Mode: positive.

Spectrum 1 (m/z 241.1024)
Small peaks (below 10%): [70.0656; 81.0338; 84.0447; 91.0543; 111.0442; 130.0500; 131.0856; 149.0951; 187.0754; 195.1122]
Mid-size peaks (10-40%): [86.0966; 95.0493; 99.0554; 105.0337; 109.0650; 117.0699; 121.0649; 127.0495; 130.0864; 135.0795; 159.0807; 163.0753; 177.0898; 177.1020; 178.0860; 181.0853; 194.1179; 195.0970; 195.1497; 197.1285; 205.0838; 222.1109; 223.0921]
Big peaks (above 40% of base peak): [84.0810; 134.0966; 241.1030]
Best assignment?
Neutral losses: H2O to 223.0921, CH2O2 to 195.0970. Low-mass fragments fit 134.0966 C9H12N+, 117.0699 C9H9+, 99.0554 C4H7N2O+, 86.0966 C5H12N+, 84.0810 C5H10N+. No confident formula. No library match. Observed at 1.3 min.

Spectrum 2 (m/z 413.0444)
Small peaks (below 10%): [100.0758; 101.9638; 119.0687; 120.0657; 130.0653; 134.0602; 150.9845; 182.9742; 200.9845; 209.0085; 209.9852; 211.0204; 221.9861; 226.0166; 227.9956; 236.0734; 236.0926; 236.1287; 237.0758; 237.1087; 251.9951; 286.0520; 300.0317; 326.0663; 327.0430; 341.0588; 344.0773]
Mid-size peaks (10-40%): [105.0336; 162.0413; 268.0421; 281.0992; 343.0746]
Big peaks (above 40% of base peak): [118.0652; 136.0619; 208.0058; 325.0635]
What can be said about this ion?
Low-mass fragments fit 120.0657 C4H10NO3+, 118.0652 C8H8N+. No confident formula. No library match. Observed at 1.4 min.

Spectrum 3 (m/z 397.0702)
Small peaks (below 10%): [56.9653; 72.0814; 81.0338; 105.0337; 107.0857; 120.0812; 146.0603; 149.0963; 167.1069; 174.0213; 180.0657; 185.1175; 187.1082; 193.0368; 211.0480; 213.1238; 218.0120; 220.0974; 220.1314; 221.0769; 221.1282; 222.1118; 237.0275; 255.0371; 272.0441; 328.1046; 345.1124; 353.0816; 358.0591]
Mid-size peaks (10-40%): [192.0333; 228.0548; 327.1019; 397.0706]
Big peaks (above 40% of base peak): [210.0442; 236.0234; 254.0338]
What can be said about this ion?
Candidate ion formulas, none certain: C16H17N2O8S+ 0.49. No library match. Observed at 1.3 min.

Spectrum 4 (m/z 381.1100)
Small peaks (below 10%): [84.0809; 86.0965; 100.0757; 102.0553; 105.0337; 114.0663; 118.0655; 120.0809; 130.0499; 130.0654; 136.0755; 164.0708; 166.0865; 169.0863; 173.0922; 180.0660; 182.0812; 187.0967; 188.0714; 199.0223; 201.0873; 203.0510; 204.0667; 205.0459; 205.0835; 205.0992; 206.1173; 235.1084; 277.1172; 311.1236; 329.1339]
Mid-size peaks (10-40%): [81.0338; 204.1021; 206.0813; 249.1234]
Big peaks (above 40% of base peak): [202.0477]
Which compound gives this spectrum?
Low-mass fragments fit 130.0654 C9H8N+, 120.0809 C8H10N+, 118.0655 C8H8N+, 81.0338 C5H5O+. No confident formula. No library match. Observed at 1.4 min.

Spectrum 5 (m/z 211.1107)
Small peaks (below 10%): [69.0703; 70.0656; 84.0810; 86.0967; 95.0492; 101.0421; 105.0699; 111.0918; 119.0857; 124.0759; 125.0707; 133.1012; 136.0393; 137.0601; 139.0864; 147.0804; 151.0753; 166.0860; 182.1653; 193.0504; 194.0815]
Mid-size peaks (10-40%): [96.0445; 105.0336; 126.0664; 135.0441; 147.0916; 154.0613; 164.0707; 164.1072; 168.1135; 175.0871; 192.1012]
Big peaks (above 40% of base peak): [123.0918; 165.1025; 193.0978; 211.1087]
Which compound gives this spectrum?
Fragments: 193.0978 C10H13N2O2+, 165.1025 C9H13N2O+, 123.0918 C7H11N2+, 96.0445 C5H6NO+. Ion C10H15N2O3+, likely [M+H]+ of C10H14N2O3; structure open. Observed at 1.4 min.

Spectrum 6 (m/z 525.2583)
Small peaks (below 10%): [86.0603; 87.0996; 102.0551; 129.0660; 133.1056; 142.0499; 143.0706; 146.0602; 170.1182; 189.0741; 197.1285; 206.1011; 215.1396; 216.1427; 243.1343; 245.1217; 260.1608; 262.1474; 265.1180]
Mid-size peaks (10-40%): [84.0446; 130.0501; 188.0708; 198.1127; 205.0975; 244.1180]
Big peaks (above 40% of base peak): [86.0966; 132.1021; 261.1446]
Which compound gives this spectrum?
Low-mass fragments fit 130.0501 C5H8NO3+, 86.0966 C5H12N+, 84.0446 C4H6NO+. No confident formula. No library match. Observed at 1.4 min.

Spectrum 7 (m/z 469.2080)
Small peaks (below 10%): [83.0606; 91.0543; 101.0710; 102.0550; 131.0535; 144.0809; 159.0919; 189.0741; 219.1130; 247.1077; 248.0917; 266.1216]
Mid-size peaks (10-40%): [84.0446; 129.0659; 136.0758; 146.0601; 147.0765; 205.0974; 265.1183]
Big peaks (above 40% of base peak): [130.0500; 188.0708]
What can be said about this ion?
Fragment formulas: 265.1183 C13H17N2O4+, 188.0708 C11H10NO2+, 130.0500 C5H8NO3+. Ion formula probably C24H29N4O6+. Class: Carboxylic acids and derivatives. Observed at 1.4 min.

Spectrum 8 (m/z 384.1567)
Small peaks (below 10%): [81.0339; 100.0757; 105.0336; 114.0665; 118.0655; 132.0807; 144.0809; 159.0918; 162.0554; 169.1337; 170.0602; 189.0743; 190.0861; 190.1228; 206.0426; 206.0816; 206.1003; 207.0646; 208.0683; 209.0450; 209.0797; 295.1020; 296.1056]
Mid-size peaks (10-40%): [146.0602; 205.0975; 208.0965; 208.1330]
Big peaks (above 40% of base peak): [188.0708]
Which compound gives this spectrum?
Ion formula probably C20H22N3O5+. Class: Carboxylic acids and derivatives. Observed at 1.4 min.

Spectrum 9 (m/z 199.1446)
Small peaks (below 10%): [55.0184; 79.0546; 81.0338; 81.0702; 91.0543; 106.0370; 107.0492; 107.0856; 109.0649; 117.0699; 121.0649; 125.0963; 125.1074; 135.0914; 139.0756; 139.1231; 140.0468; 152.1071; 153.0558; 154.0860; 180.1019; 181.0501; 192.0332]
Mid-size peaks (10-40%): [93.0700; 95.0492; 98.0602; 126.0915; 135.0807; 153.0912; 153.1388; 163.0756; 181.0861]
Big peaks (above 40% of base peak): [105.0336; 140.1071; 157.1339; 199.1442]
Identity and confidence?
Neutral losses: C2H2O to 157.1339, CH2O2 to 153.1388. Assigned ions: 157.1339 C8H17N2O+, 140.1071 C8H14NO+, 105.0336 C7H5O+. Ion C10H19N2O2+, likely [M+H]+ of C10H18N2O2; structure open. Observed at 1.3 min.

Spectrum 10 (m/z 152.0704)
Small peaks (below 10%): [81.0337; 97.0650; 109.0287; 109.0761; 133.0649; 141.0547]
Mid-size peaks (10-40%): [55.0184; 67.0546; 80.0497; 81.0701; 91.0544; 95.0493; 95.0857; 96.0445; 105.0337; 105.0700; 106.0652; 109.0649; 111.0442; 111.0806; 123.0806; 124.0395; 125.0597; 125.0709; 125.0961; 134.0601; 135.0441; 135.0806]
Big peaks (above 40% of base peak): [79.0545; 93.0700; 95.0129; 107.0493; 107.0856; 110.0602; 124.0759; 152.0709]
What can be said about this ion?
Neutral losses: H2O to 134.0601, CO to 124.0759, C2H2O to 110.0602, CH3NO to 107.0493. Peaks explained: 110.0602 C6H8NO+, 93.0700 C7H9+. Ion C8H10NO2+, likely [M+H]+ of C8H9NO2; structure open. Observed at 1.4 min.
Possible structures for C8H9NO2 [M+H]+ (probability): Acetaminophen, CC(=O)Nc1ccc(O)cc1 0.19; 1,2,3,6-Tetrahydrophthalimide, O=C1NC(=O)C2CC=CCC12 0.11; 2-Acetamidophenol, CC(=O)Nc1ccccc1O 0.05; none of these 0.65

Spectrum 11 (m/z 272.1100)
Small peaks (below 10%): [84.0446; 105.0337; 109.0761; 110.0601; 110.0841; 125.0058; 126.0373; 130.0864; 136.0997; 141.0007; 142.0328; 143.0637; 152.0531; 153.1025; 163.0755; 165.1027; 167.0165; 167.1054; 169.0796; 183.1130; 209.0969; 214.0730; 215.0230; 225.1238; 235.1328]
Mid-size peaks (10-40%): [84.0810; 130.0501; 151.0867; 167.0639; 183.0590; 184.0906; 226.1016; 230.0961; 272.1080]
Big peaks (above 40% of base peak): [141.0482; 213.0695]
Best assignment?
Low-mass fragments fit 130.0501 C5H8NO3+, 84.0810 C5H10N+, 84.0446 C4H6NO+. No confident formula. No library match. Observed at 1.3 min.

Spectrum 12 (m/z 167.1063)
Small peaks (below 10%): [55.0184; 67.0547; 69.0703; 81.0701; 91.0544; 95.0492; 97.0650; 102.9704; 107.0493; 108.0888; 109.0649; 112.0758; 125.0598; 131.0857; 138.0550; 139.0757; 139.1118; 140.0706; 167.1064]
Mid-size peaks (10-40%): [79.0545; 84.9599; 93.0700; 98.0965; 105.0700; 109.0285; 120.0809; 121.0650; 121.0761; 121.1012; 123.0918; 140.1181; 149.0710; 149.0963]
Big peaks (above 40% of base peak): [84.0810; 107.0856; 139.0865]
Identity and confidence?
Neutral losses: H2O to 149.0963, CH2O2 to 121.1012, C2H6O to 121.0650, C2H4O2 to 107.0856. Low-mass fragments fit 121.1012 C9H13+, 121.0761 C7H9N2+, 107.0856 C8H11+, 93.0700 C7H9+, 79.0545 C6H7+. No confident formula. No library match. Observed at 1.3 min.

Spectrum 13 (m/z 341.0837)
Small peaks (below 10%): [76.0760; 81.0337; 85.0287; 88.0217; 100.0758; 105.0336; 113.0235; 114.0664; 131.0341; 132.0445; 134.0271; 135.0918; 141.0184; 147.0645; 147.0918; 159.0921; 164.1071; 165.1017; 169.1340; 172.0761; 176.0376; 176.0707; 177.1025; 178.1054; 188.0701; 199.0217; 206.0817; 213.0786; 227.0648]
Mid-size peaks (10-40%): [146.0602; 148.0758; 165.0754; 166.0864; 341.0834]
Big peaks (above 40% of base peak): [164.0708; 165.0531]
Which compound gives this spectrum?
Ion formula probably C13H18NaO9+. This ion alone may not settle the call. Some main peaks are unassigned, so the spectrum may be mixed. Observed at 1.4 min.

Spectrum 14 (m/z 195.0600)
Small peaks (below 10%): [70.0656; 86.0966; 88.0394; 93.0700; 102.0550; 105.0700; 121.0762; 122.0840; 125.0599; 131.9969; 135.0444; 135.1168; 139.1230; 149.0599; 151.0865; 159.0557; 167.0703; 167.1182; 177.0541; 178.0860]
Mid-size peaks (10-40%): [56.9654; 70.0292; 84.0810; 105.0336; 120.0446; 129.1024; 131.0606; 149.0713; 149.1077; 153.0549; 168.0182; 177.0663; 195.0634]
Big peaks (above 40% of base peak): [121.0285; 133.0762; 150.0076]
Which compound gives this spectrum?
Low-mass fragments fit 133.0762 C8H9N2+, 131.0606 C8H7N2+, 121.0762 C7H9N2+, 88.0394 C3H6NO2+, 70.0292 C3H4NO+. No confident formula. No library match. Observed at 1.3 min.

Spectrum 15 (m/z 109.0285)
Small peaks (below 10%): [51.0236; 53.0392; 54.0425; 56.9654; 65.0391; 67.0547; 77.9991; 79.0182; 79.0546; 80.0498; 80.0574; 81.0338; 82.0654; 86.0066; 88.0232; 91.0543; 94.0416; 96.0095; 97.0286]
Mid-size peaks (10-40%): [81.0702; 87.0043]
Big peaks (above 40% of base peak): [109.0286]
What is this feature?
Peaks explained: 81.0338 C5H5O+, 79.0182 C5H3O+, 65.0391 C5H5+, 53.0392 C4H5+. The ion is C6H5O2+. Observed at 1.3 min.

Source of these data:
Organism: Homo sapiens
Instrument: Q Exactive
This injection: material: urine; clinical group: healthy; method: C18 positive ESI, Q Exactive; extract: methanol
Title: Amerindians UrbanizationGradient
Keywords: feces, urine, skin, urban
